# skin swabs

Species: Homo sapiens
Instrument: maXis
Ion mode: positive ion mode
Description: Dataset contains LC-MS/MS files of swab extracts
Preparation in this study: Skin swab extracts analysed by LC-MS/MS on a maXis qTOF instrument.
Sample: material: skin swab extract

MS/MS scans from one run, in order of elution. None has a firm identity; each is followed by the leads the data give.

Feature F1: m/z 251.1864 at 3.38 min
89.056 14; 103.078 16; 117.090 17 <C6H13O2+>; 131.070 30 <C6H11O3+>; 133.085 19 <C6H13O3+>; 145.120 14; 189.150 52 <C10H21O3+ (loss of C2H6O2)>; 195.121 23 <C8H19O5+ (loss of C4H8)>;
235.154 63 <C11H23O5+ (loss of CH4)>; 251.185 100 <precursor>
Annotation: [M+H]+ of C12H26O5; a weak lead is Tetraethyleneglycol monobutyl ether, CCCCOCCOCCOCCOCCO or something close to it. This scan alone may not settle the call. Confidence 0.59.
Candidates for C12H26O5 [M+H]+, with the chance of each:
- Tetraethyleneglycol monobutyl ether, CCCCOCCOCCOCCOCCO 28%
- not listed 72%

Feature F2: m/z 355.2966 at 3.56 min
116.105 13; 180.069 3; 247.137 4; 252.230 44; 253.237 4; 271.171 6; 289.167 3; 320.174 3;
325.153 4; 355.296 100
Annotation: Formula candidates: C20H39N2O3+ 0.16.

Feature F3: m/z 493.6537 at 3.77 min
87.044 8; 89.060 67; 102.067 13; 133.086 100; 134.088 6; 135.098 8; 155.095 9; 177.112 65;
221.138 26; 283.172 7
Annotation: By mass alone: 89.060 C4H9O2+, 87.044 C4H7O2+. Commonly read as 89.060 (polyethylene glycol unit), though other structures fit.

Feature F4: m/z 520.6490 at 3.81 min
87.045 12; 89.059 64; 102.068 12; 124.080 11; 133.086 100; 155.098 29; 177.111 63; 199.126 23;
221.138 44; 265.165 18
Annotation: By mass alone: 89.059 C4H9O2+, 87.045 C4H7O2+. Commonly read as 89.059 (polyethylene glycol unit), though other structures fit.

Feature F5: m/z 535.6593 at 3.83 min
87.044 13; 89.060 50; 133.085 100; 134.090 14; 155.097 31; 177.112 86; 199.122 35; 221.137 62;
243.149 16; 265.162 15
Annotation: By mass alone: 89.060 C4H9O2+, 87.044 C4H7O2+. Commonly read as 89.060 (polyethylene glycol unit), though other structures fit.

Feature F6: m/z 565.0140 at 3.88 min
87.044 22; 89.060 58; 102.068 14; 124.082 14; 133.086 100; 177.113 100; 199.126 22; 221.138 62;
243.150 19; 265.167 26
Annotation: By mass alone: 89.060 C4H9O2+, 87.044 C4H7O2+. Commonly read as 89.060 (polyethylene glycol unit), though other structures fit.

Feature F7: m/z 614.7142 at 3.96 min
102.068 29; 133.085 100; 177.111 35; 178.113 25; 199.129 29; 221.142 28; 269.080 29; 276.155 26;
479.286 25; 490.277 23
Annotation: No confident match or formula.

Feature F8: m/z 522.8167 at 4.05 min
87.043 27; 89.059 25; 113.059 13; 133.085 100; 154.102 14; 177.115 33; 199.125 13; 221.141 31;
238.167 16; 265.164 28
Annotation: By mass alone: 89.059 C4H9O2+, 87.043 C4H7O2+. Commonly read as 89.059 (polyethylene glycol unit), though other structures fit.

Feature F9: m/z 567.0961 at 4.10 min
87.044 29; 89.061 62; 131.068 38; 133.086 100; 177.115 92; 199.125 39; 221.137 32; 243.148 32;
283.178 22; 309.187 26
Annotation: By mass alone: 89.061 C4H9O2+, 87.044 C4H7O2+. Commonly read as 89.061 (polyethylene glycol unit), though other structures fit.

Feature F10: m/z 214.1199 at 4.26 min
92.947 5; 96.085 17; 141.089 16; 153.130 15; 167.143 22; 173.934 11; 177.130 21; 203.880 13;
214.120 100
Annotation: Composition C12H17NNaO+; not identified further. Another ion of the same compound would help confirm this.

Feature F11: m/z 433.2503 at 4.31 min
89.061 11 <C4H9O2+>; 133.083 14; 157.087 17 <C8H13O3+>; 191.124 12; 227.078 11; 228.120 100; 228.969 12; 275.230 12 <C14H31N2O3+>;
318.160 15; 357.157 11
Annotation: [2M+Na]+ of C9H19NO4; best candidate, uncertain: Dexpanthenol, CC(C)(CO)C(O)C(=O)NCCCO. Another ion of the same compound would help confirm this. Confidence 0.63.

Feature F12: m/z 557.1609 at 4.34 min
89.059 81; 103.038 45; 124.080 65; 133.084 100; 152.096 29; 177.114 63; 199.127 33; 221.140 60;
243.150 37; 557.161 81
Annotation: By mass alone: 103.038 C4H7O3+, 89.059 C4H9O2+. Commonly read as 89.059 (polyethylene glycol unit), though other structures fit.

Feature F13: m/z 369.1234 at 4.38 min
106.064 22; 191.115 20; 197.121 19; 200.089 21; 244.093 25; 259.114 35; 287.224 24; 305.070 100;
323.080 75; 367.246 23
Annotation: Mass differences fit C2H6O to 323.080.

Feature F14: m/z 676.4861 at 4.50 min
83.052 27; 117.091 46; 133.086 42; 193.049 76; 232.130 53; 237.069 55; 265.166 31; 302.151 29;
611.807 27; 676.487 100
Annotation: Formula candidates: C36H71NO8P+ 0.10.

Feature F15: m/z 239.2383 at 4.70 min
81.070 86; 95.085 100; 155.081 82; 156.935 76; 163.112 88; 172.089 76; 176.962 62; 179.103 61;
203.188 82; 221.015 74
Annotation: Tentative composition C16H31O+. May be an in-source fragment. Some main peaks are unassigned, so the spectrum may be mixed.

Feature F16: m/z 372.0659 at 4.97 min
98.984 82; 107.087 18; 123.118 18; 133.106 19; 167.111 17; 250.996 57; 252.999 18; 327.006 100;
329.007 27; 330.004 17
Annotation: Mass differences fit C2H7N to 327.006. By mass alone: 123.118 C9H15+.

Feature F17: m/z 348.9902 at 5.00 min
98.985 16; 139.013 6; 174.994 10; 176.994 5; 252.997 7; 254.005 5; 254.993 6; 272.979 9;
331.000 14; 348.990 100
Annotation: Tentative composition C9H18Cl3NaO4P+. Another ion of the same compound would help confirm this.

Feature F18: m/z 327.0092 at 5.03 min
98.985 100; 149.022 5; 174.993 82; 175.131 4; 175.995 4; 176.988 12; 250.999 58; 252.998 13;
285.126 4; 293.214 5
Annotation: Tentative composition C9H19Cl3O4P+.

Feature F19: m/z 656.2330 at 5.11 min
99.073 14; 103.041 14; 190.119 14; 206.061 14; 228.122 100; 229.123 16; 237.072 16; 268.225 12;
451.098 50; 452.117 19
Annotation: Formula candidates: C33H38NO13+ 0.12.

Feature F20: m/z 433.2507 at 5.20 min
119.084 25; 135.080 11 <C9H11O+>; 145.091 10; 228.121 100; 229.118 13; 231.109 13; 387.093 9; 415.214 36;
417.217 14 <C17H34N2NaO8+ (loss of CH4)>; 417.270 18
Annotation: Tentative composition C18H38N2NaO8+. Another ion of the same compound would help confirm this. Confidence 0.57.

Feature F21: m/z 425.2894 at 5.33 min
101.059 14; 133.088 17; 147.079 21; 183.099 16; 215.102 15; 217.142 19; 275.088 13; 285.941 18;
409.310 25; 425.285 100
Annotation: Composition C22H42NaO6+; not identified further. Another ion of the same compound would help confirm this.

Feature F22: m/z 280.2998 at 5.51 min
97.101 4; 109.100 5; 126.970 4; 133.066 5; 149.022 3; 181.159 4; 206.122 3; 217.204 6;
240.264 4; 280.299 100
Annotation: By mass alone: 97.101 C7H13+.

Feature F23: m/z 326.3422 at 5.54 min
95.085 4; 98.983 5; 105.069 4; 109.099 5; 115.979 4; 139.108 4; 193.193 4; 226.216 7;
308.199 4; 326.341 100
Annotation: Tentative composition C21H44NO+. This spectrum alone may not be enough to confirm it.

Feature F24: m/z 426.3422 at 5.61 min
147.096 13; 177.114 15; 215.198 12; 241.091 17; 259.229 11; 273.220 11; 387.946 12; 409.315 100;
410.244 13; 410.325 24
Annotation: Mass differences fit NH3 to 409.315.

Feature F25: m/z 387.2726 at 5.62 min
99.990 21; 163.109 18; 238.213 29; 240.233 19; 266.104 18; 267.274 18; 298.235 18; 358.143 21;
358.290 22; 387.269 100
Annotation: Composition C19H40NaO6+; not identified further. Another ion of the same compound would help confirm this.

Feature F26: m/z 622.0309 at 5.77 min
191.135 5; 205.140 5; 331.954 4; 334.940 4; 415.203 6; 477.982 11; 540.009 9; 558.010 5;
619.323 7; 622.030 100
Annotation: Mass differences fit CH2O2 + H2O to 558.010.

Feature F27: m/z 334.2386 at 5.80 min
151.111 26 <C10H15O+>; 172.120 30; 191.129 32; 193.121 35 <C12H17O2+>; 226.166 49; 253.196 44 <C19H25+ (loss of CH7NO3)>; 294.200 24; 299.241 36;
317.181 31; 317.210 100 <C20H29O3+ (loss of NH3)>
Annotation: Tentative composition C20H32NO3+. Confidence 0.79.

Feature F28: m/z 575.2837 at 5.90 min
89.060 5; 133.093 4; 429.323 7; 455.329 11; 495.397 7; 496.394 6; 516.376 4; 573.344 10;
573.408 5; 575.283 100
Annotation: By mass alone: 89.060 C4H9O2+. Commonly read as 89.060 (polyethylene glycol unit), though other structures fit.

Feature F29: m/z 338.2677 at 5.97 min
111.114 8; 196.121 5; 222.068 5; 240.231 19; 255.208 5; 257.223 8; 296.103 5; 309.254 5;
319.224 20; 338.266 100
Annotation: Tentative composition C18H37NNaO3+. Another ion of the same compound would help confirm this.

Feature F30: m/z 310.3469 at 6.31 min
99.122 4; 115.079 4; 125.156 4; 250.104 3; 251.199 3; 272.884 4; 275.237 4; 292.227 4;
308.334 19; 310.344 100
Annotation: Tentative composition C21H44N+.

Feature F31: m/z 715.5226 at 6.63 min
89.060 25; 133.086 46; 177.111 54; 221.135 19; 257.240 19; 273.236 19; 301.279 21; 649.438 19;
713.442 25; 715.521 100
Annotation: Ion C36H75O13+, likely [M+H]+ of C36H74O13; structure open.

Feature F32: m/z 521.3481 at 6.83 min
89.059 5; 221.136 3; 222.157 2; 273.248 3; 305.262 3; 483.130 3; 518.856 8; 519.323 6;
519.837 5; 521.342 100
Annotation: By mass alone: 89.059 C4H9O2+. Commonly read as 89.059 (polyethylene glycol unit), though other structures fit.

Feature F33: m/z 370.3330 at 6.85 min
88.075 4 <C4H10NO+>; 97.099 2; 106.087 27 <C4H12NO2+>; 107.088 4; 109.102 2 <C8H13+>; 229.049 2; 309.282 6; 352.317 6 <C22H42NO2+ (loss of H2O)>;
368.337 2; 370.331 100 <precursor>
Annotation: Tentative composition C22H44NO3+. This scan alone may not settle the call. Confidence 0.75.

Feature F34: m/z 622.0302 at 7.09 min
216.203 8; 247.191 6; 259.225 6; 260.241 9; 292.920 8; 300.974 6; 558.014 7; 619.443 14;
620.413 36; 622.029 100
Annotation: Mass differences fit CH2O2 + H2O to 558.014.
